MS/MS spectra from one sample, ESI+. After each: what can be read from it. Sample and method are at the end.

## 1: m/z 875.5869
438.294:100 439.302:26 544.336:15 485.258:14 184.071:11 522.353:9[C26H53NO7P+] 545.335:7[C25H55O8P2+] 440.299:7 266.285:6 284.293:5[C18H38NO+] 421.284:4 504.336:3 420.287:3 227.175:3 722.908:3 104.103:3 277.886:3 265.254:3 523.392:3 155.005:3 201.109:3 542.342:2 505.335:2 159.089:2 146.986:2 438.366:2 663.853:2 97.100:2
Assignment: Ion formula probably C42H89N2O12P2+. Retention time: 417 s.

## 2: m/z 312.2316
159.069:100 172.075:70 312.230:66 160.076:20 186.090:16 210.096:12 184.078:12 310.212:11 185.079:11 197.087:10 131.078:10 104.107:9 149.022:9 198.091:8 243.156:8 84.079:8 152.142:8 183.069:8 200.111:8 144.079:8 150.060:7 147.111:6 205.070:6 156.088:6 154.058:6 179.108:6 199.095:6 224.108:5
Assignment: Ion formula C21H30NO+; adduct and structure open. A better scan would help confirm this. Retention time: 419 s.

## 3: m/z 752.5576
184.072:100[C5H15NO4P+] 361.273:88[C23H37O3+] 337.276:44[C24H35N+•] 392.296:33 612.542:28 389.309:24 611.543:24 613.552:18[C41H73O3+] 365.289:16 462.297:14[C23H45NO6P+] 95.085:13[C7H11+] 338.284:11[C24H36N+] 390.280:11[C27H36NO+] 203.178:11[C15H23+] 385.269:10 502.497:10[C34H64NO+] 363.282:10 416.291:10[C22H43NO4P+] 567.516:10 137.134:10 686.903:10 123.116:9[C9H15+] 339.296:9 415.149:9 299.169:9 189.174:9 200.098:9 127.091:8
Assignment: Ion formula probably C43H79NO7P+. Likely class: Glycerophospholipids. Retention time: 420 s.

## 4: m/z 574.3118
184.073:100[C5H15NO4P+] 104.106:21[C5H14NO+] 185.076:11 389.306:11 572.367:10 125.002:9 146.980:7 554.360:6 97.100:5[C7H13+] 86.096:4[C5H12N+] 390.305:4 98.977:4 315.268:3 123.043:3 366.299:3 175.145:3 258.106:3 173.021:3 133.100:3 147.061:2 370.257:2 216.951:2 325.164:2 163.113:2 555.351:2 357.287:2 147.117:2 84.083:2
Assignment: Likely formula C28H48NO9P ([M+H]+, ion C28H49NO9P+). Likely class: Glycerophospholipids. Retention time: 421 s.

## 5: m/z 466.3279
98.984:100[H4O4P+] 155.009:36[C3H8O5P+] 173.020:23[C3H10O6P+] 124.017:23 97.102:16 95.086:11[C7H11+] 142.027:11 111.117:8[C8H15+] 81.071:8 423.288:6 179.181:5 123.043:5[C7H7O2+] 83.082:5 177.164:5[C13H21+] 265.103:5 79.053:5 99.992:5 231.124:4 135.122:4 283.260:4 85.028:4[C4H5O2+] 109.109:4 211.209:4 390.235:4 390.276:4 400.186:4 327.170:4 124.126:4
Assignment: Ion formula probably C23H49NO6P+. Retention time: 421 s.

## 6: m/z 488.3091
445.267:100[C21H43NaO6P+ (C2H5N lost)] 313.271:27 427.259:17 446.267:15 314.280:12 365.298:10 366.304:10 253.183:7 155.011:7 488.310:7[C23H48NNaO6P+ (precursor)] 461.226:7 316.287:7 342.140:7 414.284:6 247.142:6[C10H25NaO3P+] 312.294:6 390.327:6 469.266:6 208.104:5 133.064:5[C9H9O+] 187.174:5 179.150:5 120.966:5 389.277:5[C19H43NaO4P+ (C4H5NO2 lost)] 95.090:5 171.013:5 391.267:5 243.104:5
Assignment: A weak lead: LPE O-18:1, C23H48NO6P, [M+Na]+. Retention time: 422 s.

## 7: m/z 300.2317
300.232:100[C20H30NO+ (precursor)] 159.068:60[C10H9NO+•] 172.076:27[C11H10NO+] 173.080:11 136.933:7 160.070:5 214.126:4 186.088:4 184.072:4 168.076:3 178.915:3 177.041:3 216.979:3 146.059:3[C9H8NO+] 169.085:2 206.075:2 123.040:2 109.111:2 190.970:2 201.104:2 215.124:2 253.272:2 200.102:2 132.048:2 199.121:2 256.996:2 95.086:2 205.073:2
Assignment: Likely formula C20H29NO ([M+H]+, ion C20H30NO+). Likely class: Quinolines and derivatives. A better scan would help confirm this. Retention time: 426 s.
Ranked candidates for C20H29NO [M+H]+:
- 2-Undecyl-4(1H)-quinolinone, CCCCCCCCCCCc1cc(=O)c2ccccc2[nH]1: 0.28
- other: 0.72

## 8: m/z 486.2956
443.252:100[C21H41NaO6P+ (C2H5N lost)] 176.993:57[C3H7NaO5P+] 363.289:28 444.262:24 425.241:11[C21H39NaO5P+ (C2H7NO lost)] 138.976:10 223.099:9 459.211:8 445.278:8 190.961:8 486.295:8[C23H46NNaO6P+ (precursor)] 120.081:8[C8H10N+] 231.078:7 326.965:7 423.204:7 195.000:7 210.963:7 428.220:7 234.006:7 147.134:7 272.928:6 201.089:6 313.209:6 151.006:6 124.122:6 112.092:6 442.205:6 150.103:6
Assignment: A weak lead: LPE O-18:2, C23H46NO6P, [M+Na]+. A better scan would help confirm this. Retention time: 426 s.

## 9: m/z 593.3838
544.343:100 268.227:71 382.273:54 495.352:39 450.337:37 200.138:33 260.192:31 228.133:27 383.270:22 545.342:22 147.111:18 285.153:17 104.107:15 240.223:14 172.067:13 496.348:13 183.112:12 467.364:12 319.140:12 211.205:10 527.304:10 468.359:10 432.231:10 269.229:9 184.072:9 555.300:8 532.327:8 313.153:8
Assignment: Small ions: 104.107 C5H14NO+. Commonly read as 104.107 (choline), though other structures fit. No formula scored well. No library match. Retention time: 426 s.

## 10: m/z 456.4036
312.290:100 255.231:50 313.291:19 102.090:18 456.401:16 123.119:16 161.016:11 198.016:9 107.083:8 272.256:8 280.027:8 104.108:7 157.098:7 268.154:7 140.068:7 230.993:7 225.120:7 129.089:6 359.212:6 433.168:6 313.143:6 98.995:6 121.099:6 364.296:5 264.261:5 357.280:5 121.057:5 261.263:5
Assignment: Ion formula C27H54NO4+; adduct and structure open. Retention time: 427 s.

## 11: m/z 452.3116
280.298:100[C19H38N+] 281.302:21 298.308:20 299.311:7 155.010:5[C3H8O5P+] 378.278:5 434.301:3 98.984:3 97.099:2 254.277:1 139.084:1 264.261:1 267.073:1 135.117:1 265.173:1 213.124:1 125.000:1 190.966:1 193.093:1 144.069:1
Assignment: A weak lead: LPE O-17:1, C22H46NO6P, [M+H]+. Retention time: 429 s.

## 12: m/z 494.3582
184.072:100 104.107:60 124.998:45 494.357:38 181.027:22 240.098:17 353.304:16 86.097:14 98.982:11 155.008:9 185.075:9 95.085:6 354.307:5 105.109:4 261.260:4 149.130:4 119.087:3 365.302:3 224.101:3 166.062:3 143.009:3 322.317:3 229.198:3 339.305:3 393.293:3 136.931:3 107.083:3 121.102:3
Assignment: Ion formula C25H53NO6P+; adduct and structure open. A better scan would help confirm this. Retention time: 431 s.

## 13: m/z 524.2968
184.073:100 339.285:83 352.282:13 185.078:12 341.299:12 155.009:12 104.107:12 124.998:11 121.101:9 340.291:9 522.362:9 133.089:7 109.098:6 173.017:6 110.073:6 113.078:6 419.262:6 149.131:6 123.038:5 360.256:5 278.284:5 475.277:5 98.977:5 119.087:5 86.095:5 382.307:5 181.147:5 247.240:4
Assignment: Ion formula C24H47NO9P+; adduct and structure open. A better scan would help confirm this. Retention time: 432 s.

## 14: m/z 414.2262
119.086:100[C9H11+] 135.081:43[C9H11O+] 107.085:28[C8H11+] 133.062:15 255.234:14 120.089:11 216.977:8 108.089:7 119.135:5 91.060:5 339.232:4[C23H31O2+ (CHNO3 lost)] 111.041:4 272.265:4 86.035:4 105.062:4 115.054:4 181.053:3 312.291:3 229.067:3 222.014:3 129.065:3 117.070:3 128.965:3 319.191:3 239.187:3 104.103:3 136.930:3 140.065:3
Assignment: Ion formula probably C24H32NO5+. Retention time: 433 s.

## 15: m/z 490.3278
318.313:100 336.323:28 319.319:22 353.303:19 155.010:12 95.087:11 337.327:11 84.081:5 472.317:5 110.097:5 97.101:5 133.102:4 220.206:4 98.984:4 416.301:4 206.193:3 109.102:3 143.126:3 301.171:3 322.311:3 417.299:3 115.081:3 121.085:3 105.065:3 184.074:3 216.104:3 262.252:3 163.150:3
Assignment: Ion formula C25H49NO6P+; adduct and structure open. A better scan would help confirm this. Retention time: 435 s.

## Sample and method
Sample origin: Homo sapiens
MS platform: maXis
Preparation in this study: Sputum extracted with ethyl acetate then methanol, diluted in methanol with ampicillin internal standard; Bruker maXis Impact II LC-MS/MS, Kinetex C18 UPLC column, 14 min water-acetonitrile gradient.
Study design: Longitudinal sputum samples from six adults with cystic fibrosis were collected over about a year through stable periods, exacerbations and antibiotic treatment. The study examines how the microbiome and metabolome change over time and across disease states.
Material: sputum
Extract: ethyl acetate and methanol
Method: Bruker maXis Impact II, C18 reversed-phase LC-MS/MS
Clinical group: cystic fibrosis
Study: Longitudinal CF Sputum Samples
Tags: Cystic Fibrosis
Repository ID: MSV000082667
